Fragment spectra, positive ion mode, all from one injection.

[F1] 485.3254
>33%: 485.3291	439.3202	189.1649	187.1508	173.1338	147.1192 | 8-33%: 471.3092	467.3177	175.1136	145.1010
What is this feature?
Composition C30H45O5+; not identified further. Observed at 348 s.
Fragment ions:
- 485.3291 C30H45O5+ precursor
- 471.3092 C29H43O5+ loss of CH2
- 467.3177 C30H43O4+ loss of H2O
- 439.3202 C29H43O3+ loss of CH2O2
- 189.1649 C14H21+
- 175.1136 C12H15O+
- 173.1338 C13H17+
- 145.1010 C11H13+

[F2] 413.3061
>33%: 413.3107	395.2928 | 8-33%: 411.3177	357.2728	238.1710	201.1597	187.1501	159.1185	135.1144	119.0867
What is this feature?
Low-mass fragments fit 159.1185 C12H15+, 119.0867 C9H11+. Observed at 350 s.

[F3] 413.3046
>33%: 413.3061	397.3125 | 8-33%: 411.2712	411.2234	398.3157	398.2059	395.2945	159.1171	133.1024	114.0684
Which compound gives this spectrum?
Best ion formula, uncertain: C27H41O3+. Observed at 351 s.

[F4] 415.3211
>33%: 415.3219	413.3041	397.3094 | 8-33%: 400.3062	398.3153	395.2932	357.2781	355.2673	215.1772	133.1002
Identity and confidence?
Precursor loses H2O to 397.3094. Observed at 352 s.

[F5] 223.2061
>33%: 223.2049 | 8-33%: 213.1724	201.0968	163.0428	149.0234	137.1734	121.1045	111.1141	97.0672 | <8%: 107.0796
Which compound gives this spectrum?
C15H27O+; most likely C15H26O as [M+H]+. No structure assigned. Observed at 354 s.

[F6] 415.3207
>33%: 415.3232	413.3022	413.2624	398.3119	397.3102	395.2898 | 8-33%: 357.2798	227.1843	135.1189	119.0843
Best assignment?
Composition C27H43O3+; not identified further. Some main peaks are unassigned, so the spectrum may be mixed. Observed at 354 s.

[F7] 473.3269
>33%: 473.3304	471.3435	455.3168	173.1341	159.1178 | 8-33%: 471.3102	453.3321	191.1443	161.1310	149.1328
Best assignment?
C29H45O5+; most likely C29H44O5 as [M+H]+. No structure assigned. Observed at 357 s.

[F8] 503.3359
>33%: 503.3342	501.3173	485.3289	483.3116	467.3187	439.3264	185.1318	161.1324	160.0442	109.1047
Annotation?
Precursor loses H2O to 485.3289. Observed at 357 s.

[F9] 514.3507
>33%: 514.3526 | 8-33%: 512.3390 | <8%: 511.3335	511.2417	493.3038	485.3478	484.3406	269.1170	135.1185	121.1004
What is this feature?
Best ion formula, uncertain: C31H48NO5+. Another ion of the same compound would help confirm this. Observed at 357 s.

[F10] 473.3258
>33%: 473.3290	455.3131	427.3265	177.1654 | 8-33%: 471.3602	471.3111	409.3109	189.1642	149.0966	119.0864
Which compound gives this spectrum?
Best ion formula, uncertain: C29H45O5+. Observed at 358 s.
Fragment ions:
- 473.3290 C29H45O5+ precursor
- 455.3131 C29H43O4+ loss of H2O
- 409.3109 C28H41O2+ loss of CH2O2 + H2O
- 189.1642 C14H21+
- 177.1654 C13H21+
- 149.0966 C10H13O+
- 119.0864 C9H11+

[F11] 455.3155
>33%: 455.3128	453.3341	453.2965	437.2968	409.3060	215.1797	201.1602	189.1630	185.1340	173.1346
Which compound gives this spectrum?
Best ion formula, uncertain: C29H43O4+. This scan alone may not settle the call. Observed at 358 s.

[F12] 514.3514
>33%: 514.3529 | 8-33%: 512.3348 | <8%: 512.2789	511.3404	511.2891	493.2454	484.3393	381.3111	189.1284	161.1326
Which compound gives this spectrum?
Best ion formula, uncertain: C31H48NO5+. Another ion of the same compound would help confirm this. Observed at 360 s.

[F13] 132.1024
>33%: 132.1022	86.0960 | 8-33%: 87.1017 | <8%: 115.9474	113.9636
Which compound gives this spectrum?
[M+H]+ of C6H13NO2; a weak lead is Leucine, CC(C)CC(N)C(=O)O or something close to it. Class: Carboxylic acids and derivatives. Observed at 360 s.
Fragment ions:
- 132.1022 C6H14NO2+ precursor
- 86.0960 C5H12N+ loss of CH2O2
Structure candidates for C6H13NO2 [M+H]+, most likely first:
- Leucine, CC(C)CC(N)C(=O)O, p=0.61
- Isoleucine, CCC(C)C(N)C(=O)O, p=0.07
- something else, p=0.32

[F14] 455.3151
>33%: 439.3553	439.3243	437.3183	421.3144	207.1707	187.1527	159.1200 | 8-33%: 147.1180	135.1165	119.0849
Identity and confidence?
Best ion formula, uncertain: C29H43O4+. Some main peaks are unassigned, so the spectrum may be mixed. Observed at 361 s.

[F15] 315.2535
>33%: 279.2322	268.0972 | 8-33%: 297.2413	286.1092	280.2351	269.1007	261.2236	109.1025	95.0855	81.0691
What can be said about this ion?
Composition C18H35O4+; not identified further. Possibly formed in the source. Observed at 364 s.
Fragment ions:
- 297.2413 C18H33O3+ loss of H2O
- 279.2322 C18H31O2+ loss of 2 H2O
- 261.2236 C18H29O+ loss of 3 H2O
- 109.1025 C8H13+
- 95.0855 C7H11+
- 81.0691 C6H9+

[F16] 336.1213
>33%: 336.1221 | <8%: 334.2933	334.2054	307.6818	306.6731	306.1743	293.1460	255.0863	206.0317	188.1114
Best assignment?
Composition C18H19NNaO4+; not identified further. Another ion of the same compound would help confirm this. Observed at 364 s.

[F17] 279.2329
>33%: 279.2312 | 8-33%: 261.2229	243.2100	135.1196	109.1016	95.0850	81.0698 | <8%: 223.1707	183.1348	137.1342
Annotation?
Composition C18H31O2+; not identified further. Possibly formed in the source. Observed at 364 s.

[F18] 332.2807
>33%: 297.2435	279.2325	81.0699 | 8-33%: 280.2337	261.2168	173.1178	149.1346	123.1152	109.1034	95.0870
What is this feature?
Best ion formula, uncertain: C18H38NO4+. Observed at 370 s.
Fragment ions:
- 297.2435 C18H33O3+ loss of H2O + NH3
- 279.2325 C18H31O2+ loss of 2 H2O + NH3
- 173.1178 C9H17O3+
- 95.0870 C7H11+
- 81.0699 C6H9+

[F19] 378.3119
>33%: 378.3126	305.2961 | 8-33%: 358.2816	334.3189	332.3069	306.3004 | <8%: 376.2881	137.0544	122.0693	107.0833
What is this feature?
C22H40N3O2+; most likely C22H39N3O2 as [M+H]+. No structure assigned. Class: Carboxylic acids and derivatives. This scan alone may not settle the call. Observed at 372 s.
Fragment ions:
- 378.3126 C22H40N3O2+ precursor
- 332.3069 C21H38N3+ loss of CH2O2
- 305.2961 C20H37N2+ loss of C2H3NO2
Structure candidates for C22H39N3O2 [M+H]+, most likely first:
- CCCCCCCCCCCCCCCC1NC(C(=O)O)Cc2[nH]cnc21 (in silico), p=0.17
- something else, p=0.83

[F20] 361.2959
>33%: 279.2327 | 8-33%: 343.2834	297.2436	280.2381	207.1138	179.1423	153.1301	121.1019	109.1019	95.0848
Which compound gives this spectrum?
Best ion formula, uncertain: C20H41O5+. Observed at 373 s.
Fragment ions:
- 343.2834 C20H39O4+ loss of H2O
- 297.2436 C18H33O3+ loss of C2H8O2
- 279.2327 C18H31O2+ loss of C2H10O3
- 179.1423 C12H19O+
- 121.1019 C9H13+
- 109.1019 C8H13+
- 95.0848 C7H11+
Structure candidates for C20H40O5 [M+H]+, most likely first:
- 12-ethoxy-9,13-dihydroxyoctadecanoic acid, CCCCCC(O)C(CCC(O)CCCCCCCC(=O)O)OCC, p=0.20
- ethyl 9,10,18-trihydroxyoctadecanoate, CCOC(=O)CCCCCCCC(O)C(O)CCCCCCCCO, p=0.19
- ethyl 2,2,3-trihydroxyoctadecanoate, CCCCCCCCCCCCCCCC(O)C(O)(O)C(=O)OCC, p=0.11
- ethyl 9,10,12-trihydroxyoctadecanoate, CCCCCCC(O)CC(O)C(O)CCCCCCCC(=O)OCC, p=0.05
- something else, p=0.45

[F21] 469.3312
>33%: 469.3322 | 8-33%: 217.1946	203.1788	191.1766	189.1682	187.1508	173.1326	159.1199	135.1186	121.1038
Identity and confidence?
Best ion formula, uncertain: C30H45O4+. Observed at 374 s.

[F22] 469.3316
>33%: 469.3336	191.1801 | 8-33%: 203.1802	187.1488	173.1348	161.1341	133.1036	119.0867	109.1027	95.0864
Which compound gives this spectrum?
Best ion formula, uncertain: C30H45O4+. Observed at 375 s.
Fragment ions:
- 469.3336 C30H45O4+ precursor
- 203.1802 C15H23+
- 191.1801 C14H23+
- 187.1488 C14H19+
- 161.1341 C12H17+
- 119.0867 C9H11+
- 109.1027 C8H13+
- 95.0864 C7H11+

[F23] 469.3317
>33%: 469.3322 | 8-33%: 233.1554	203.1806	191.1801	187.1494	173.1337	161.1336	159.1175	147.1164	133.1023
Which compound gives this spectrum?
Best ion formula, uncertain: C30H45O4+. Observed at 376 s.
Fragment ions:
- 469.3322 C30H45O4+ precursor
- 233.1554 C15H21O2+
- 203.1806 C15H23+
- 191.1801 C14H23+
- 187.1494 C14H19+
- 173.1337 C13H17+
- 161.1336 C12H17+
- 159.1175 C12H15+
- 147.1164 C11H15+
- 133.1023 C10H13+

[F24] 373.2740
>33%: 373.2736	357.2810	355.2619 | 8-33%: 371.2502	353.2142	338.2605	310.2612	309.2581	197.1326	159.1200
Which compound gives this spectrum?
Composition C24H37O3+; not identified further. Observed at 376 s.

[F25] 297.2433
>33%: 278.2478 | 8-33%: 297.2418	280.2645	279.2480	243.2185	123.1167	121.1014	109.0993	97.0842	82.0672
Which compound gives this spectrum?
Best ion formula, uncertain: C18H33O3+. Some main peaks are unassigned, so the spectrum may be mixed. Observed at 378 s.

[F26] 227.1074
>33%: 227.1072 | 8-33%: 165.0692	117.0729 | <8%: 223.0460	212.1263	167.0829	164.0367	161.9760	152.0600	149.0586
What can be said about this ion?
C15H15O2+; most likely C15H14O2 as [M+H]+. No structure assigned. Observed at 379 s.

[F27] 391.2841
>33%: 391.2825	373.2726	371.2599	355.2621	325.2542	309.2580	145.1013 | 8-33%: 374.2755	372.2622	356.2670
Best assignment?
Composition C24H39O4+; not identified further. Observed at 379 s.
Fragment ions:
- 391.2825 C24H39O4+ precursor
- 373.2726 C24H37O3+ loss of H2O
- 355.2621 C24H35O2+ loss of 2 H2O
- 325.2542 C23H33O+ loss of CH6O3
- 309.2580 C23H33+ loss of CH6O4
- 145.1013 C11H13+

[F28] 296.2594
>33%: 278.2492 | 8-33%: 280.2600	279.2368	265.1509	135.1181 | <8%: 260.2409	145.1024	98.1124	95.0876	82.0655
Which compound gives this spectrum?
Composition C18H34NO2+; not identified further. Observed at 379 s.
Fragment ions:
- 278.2492 C18H32NO+ loss of H2O
- 145.1024 C11H13+
- 135.1181 C10H15+
- 82.0655 C5H8N+

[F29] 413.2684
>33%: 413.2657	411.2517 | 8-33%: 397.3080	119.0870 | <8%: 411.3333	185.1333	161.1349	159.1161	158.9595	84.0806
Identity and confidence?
Best ion formula, uncertain: C24H38NaO4+. This scan alone may not settle the call. Observed at 380 s.

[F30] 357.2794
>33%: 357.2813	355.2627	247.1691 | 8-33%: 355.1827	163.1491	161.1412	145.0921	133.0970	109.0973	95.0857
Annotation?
Best ion formula, uncertain: C24H37O2+. Some main peaks are unassigned, so the spectrum may be mixed. Observed at 380 s.

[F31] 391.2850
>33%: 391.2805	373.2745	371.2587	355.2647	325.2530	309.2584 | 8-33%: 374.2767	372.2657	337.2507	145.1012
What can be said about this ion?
Composition C24H39O4+; not identified further. Observed at 380 s.
Fragment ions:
- 373.2745 C24H37O3+ loss of H2O
- 355.2647 C24H35O2+ loss of 2 H2O
- 337.2507 C24H33O+ loss of 3 H2O
- 325.2530 C23H33O+ loss of CH6O3
- 309.2584 C23H33+ loss of CH6O4
- 145.1012 C11H13+

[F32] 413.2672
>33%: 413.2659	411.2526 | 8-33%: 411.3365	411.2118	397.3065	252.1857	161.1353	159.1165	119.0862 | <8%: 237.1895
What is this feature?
Best ion formula, uncertain: C24H38NaO4+. Observed at 381 s.

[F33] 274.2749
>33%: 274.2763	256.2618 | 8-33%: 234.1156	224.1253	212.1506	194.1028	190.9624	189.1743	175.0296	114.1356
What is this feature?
Best ion formula, uncertain: C16H36NO2+. Observed at 382 s.

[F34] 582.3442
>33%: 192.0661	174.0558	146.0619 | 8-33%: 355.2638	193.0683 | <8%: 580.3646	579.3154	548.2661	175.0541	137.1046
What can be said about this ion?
C34H48NO7+; most likely C34H47NO7 as [M+H]+. No structure assigned. This scan alone may not settle the call. Observed at 382 s.
Fragment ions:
- 355.2638 C24H35O2+
- 192.0661 C10H10NO3+
- 174.0558 C10H8NO2+
Structure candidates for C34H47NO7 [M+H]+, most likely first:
- CC(CCC(=O)O)C1CCC2C3C(O)CC4CC(OC(=O)CC5C(=O)Nc6ccccc65)CCC4(C)C3CC(O)C12C (in silico), p=0.15
- something else, p=0.85

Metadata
Source: Mus musculus
Acquired on: maXis
Preparation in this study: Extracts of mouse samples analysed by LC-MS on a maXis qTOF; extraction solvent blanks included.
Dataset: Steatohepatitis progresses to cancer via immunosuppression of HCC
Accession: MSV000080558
